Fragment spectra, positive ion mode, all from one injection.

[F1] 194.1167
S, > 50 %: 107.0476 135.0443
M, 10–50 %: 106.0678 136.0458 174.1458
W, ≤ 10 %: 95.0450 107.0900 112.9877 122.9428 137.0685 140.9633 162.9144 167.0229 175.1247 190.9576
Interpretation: Neutral losses: C3H9N to 135.0443. Composition C11H16NO2+; not identified further. This scan alone may not settle the call. Some main peaks are unassigned, so the spectrum may be mixed. It comes off at 0.3 min.

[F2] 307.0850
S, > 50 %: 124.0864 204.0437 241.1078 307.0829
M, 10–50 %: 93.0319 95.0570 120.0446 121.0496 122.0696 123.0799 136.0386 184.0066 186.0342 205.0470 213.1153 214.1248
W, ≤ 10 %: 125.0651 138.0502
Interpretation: Fragments with one fitting formula: 124.0864 C6H10N3+. Tentative formulas, best first: C13H15N4O3S+ 0.15. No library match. It comes off at 2.6 min.

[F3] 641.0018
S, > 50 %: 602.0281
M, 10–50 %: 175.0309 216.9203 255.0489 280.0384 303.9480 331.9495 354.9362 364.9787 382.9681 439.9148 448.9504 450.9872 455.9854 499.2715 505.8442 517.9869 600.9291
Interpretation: Reads as inorganic or metal-containing ion. It comes off at 3.5 min.

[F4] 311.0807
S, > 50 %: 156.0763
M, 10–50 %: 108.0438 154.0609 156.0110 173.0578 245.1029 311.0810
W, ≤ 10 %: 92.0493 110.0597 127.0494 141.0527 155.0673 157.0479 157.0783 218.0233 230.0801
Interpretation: Assigned ions: 156.0763 C6H10N3O2+, 108.0438 C6H6NO+. Likely Sulfadimethoxine, COc1cc(NS(=O)(=O)c2ccc(N)cc2)nc(OC)n1 (C12H14N4O4S, [M+H]+). Class: Benzene and substituted derivatives. It comes off at 3.8 min.
Candidates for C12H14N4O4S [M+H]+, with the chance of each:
- 0.78 Sulfadimethoxine, COc1cc(NS(=O)(=O)c2ccc(N)cc2)nc(OC)n1
- 0.09 sulphamoprine, COc1cc(OC)nc(NS(=O)(=O)c2ccc(N)cc2)n1
- 0.05 Sulfadoxine, COc1ncnc(NS(=O)(=O)c2ccc(N)cc2)c1OC
- 0.08 something else

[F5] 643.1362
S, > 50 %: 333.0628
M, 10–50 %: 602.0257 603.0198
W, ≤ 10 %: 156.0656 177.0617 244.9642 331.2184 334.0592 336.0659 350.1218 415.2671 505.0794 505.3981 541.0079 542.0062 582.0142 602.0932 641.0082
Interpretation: Ion formula probably C24H28N8NaO8S2+. This scan alone may not settle the call. It comes off at 3.8 min.

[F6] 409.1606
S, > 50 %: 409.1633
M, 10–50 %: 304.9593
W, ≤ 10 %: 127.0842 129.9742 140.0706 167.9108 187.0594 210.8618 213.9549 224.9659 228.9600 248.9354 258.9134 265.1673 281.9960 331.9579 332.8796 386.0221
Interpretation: Ion formula probably C22H26NaO6+. This scan alone may not settle the call. It comes off at 5.0 min.

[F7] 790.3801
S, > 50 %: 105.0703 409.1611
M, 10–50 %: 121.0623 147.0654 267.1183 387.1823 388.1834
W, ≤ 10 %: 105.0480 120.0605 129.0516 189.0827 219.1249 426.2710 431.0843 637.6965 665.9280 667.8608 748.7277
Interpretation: Ion formula probably C44H56NO12+. This ion alone may not settle the call. It comes off at 5.3 min.

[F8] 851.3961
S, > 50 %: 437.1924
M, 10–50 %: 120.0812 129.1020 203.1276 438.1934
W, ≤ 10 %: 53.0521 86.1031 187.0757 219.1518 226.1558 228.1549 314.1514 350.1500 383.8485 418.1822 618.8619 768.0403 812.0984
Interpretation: Fragments with one fitting formula: 120.0812 C8H10N+. No confident formula. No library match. It comes off at 5.8 min.

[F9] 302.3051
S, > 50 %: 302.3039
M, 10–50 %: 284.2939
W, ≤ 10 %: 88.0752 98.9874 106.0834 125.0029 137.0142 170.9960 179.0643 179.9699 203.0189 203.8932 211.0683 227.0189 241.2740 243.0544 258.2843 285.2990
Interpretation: Neutral losses: H2O to 284.2939. Fragment formulas: 284.2939 C18H38NO+, 88.0752 C4H10NO+. Composition C18H40NO2+; not identified further. It comes off at 5.8 min.

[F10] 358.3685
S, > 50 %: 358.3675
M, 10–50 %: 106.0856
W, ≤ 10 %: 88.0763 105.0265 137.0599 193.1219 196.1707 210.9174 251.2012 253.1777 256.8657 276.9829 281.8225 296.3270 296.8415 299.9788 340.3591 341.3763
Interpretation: Neutral losses: H2O to 340.3591. Assigned ions: 106.0856 C4H12NO2+, 88.0763 C4H10NO+. Ion formula probably C22H48NO2+. It comes off at 6.9 min.

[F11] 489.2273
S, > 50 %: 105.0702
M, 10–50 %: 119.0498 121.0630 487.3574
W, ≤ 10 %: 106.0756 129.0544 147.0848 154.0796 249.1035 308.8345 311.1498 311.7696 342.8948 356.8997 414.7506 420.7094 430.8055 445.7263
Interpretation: Ion formula probably C30H33O6+. This ion alone may not settle the call. It comes off at 7.5 min.

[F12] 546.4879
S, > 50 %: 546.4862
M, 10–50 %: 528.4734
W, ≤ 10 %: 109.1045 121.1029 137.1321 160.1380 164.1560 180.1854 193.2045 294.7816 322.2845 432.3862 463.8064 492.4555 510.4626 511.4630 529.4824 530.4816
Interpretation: Neutral losses: 3 H2O to 492.4555. Fragment formulas: 492.4555 C35H58N+, 137.1321 C10H17+. Ion formula probably C35H64NO3+. It comes off at 8.0 min.

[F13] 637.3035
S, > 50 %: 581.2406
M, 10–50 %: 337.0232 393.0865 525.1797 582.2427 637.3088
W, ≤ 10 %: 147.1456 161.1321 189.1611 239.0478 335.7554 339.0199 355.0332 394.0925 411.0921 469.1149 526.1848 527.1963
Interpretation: Neutral losses: C4H8 to 581.2406. Main product ions: 581.2406 C29H43O8P2+, 525.1797 C25H35O8P2+, 337.0232 C11H15O8P2+. Ion formula probably C33H51O8P2+. It comes off at 8.1 min.
Candidates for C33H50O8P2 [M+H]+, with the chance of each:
- 0.47 CC(C)(C)c1ccc(OP2(=O)OCC3(CO2)COP(=O)(Oc2ccc(C(C)(C)C)cc2C(C)(C)C)OC3)c(C(C)(C)C)c1
- 0.53 something else

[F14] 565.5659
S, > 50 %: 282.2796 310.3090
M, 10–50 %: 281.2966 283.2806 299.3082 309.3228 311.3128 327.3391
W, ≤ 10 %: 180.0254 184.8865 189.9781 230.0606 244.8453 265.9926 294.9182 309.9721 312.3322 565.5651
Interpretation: Likely N-[2-(hexadecanoylamino)ethyl]octadecanamide, CCCCCCCCCCCCCCCCCC(=O)NCCNC(=O)CCCCCCCCCCCCCCC or a close isomer (C36H72N2O2, [M+H]+). Class: Fatty Acyls. This scan alone may not settle the call. It comes off at 8.9 min.
Candidates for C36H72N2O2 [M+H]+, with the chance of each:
- 0.74 N-[2-(hexadecanoylamino)ethyl]octadecanamide, CCCCCCCCCCCCCCCCCC(=O)NCCNC(=O)CCCCCCCCCCCCCCC
- 0.26 something else

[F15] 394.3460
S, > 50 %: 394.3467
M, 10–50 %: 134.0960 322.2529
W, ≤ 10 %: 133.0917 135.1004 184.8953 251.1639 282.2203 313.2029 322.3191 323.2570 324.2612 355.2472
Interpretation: Likely DODPA, CC(C)(C)CC(C)(C)c1ccc(Nc2ccc(C(C)(C)CC(C)(C)C)cc2)cc1 (C28H43N, [M+H]+). Class: Benzene and substituted derivatives. This scan alone may not settle the call. It comes off at 9.7 min.
Candidates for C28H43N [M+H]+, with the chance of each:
- 0.72 DODPA, CC(C)(C)CC(C)(C)c1ccc(Nc2ccc(C(C)(C)CC(C)(C)C)cc2)cc1
- 0.05 CCC(C)CC(C)(C)c1ccc(Nc2ccc(C(C)(C)CC(C)(C)C)cc2)cc1
- 0.23 something else

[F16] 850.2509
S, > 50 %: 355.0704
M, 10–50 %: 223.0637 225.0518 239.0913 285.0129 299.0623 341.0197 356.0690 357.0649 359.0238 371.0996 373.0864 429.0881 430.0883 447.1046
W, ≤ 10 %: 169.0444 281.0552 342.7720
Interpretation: Reads as siloxane background ion. It comes off at 10.1 min.

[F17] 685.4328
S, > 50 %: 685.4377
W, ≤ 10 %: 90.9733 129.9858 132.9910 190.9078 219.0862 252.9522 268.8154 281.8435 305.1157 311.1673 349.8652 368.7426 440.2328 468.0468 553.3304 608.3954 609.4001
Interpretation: Ion formula probably C42H63NaO4P+. This scan alone may not settle the call. It comes off at 10.7 min.

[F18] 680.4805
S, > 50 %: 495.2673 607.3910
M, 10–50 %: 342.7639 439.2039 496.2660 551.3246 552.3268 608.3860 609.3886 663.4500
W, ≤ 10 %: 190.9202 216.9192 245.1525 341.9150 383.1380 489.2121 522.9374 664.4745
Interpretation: Fragment formulas: 607.3910 C38H56O4P+, 495.2673 C30H40O4P+. Likely Tris(2,4-di-tert-butylphenyl)phosphate, CC(C)(C)c1ccc(OP(=O)(Oc2ccc(C(C)(C)C)cc2C(C)(C)C)Oc2ccc(C(C)(C)C)cc2C(C)(C)C)c(C(C)(C)C)c1 (C42H63O4P, [M+NH4]+). Class: Organic phosphoric acids and derivatives. It comes off at 10.8 min.
Candidates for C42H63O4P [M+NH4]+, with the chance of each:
- 0.70 Tris(2,4-di-tert-butylphenyl)phosphate, CC(C)(C)c1ccc(OP(=O)(Oc2ccc(C(C)(C)C)cc2C(C)(C)C)Oc2ccc(C(C)(C)C)cc2C(C)(C)C)c(C(C)(C)C)c1
- 0.30 something else

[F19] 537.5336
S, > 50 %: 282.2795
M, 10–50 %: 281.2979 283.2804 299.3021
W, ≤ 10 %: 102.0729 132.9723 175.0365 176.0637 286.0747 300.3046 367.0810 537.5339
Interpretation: C34H69N2O2+; most likely C34H68N2O2 as [M+H]+. No structure assigned. This scan alone may not settle the call. It comes off at 11.2 min.
Candidates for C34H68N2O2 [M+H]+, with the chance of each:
- 0.45 N-[2-(hexadecanoylamino)ethyl]hexadecanamide, CCCCCCCCCCCCCCCC(=O)NCCNC(=O)CCCCCCCCCCCCCCC
- 0.55 something else

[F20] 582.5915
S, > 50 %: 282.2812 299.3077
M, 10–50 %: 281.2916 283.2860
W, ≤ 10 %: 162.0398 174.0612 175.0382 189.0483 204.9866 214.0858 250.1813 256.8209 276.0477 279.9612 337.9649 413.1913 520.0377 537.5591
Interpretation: Ion formula probably C36H76N3O2+. This scan alone may not settle the call. It comes off at 11.2 min.

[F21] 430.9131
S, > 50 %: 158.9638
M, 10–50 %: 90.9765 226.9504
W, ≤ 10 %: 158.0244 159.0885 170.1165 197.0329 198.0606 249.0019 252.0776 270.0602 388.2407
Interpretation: Probably not a sample metabolite as such: salt cluster ion, C6H6O12Na7+. It comes off at 12.1 min.

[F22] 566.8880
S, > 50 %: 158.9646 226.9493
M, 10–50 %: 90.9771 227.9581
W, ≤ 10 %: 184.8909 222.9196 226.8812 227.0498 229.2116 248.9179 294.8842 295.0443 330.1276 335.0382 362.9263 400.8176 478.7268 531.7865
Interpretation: Probably not a sample metabolite as such: salt cluster ion, C8O8F12Na5+. It comes off at 12.1 min.

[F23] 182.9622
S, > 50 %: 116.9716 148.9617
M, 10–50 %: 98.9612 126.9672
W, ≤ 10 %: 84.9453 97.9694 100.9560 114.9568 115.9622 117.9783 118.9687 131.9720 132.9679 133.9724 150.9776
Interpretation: Reads as inorganic or metal-containing ion. It comes off at 12.2 min.

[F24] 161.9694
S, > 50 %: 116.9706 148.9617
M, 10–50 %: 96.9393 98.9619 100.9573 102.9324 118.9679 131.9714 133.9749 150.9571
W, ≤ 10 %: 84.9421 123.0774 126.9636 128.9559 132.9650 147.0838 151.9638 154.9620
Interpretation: Reads as inorganic or metal-containing ion. It comes off at 12.2 min.

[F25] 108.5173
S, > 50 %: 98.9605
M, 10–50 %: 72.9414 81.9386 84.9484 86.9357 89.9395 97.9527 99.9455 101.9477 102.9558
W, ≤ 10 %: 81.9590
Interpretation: Reads as inorganic or metal-containing ion. It comes off at 12.2 min.

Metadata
Acquired on: impact
Study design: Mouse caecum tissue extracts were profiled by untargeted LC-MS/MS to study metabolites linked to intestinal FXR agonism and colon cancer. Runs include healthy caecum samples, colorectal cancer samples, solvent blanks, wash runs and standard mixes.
Run type: blank
Method: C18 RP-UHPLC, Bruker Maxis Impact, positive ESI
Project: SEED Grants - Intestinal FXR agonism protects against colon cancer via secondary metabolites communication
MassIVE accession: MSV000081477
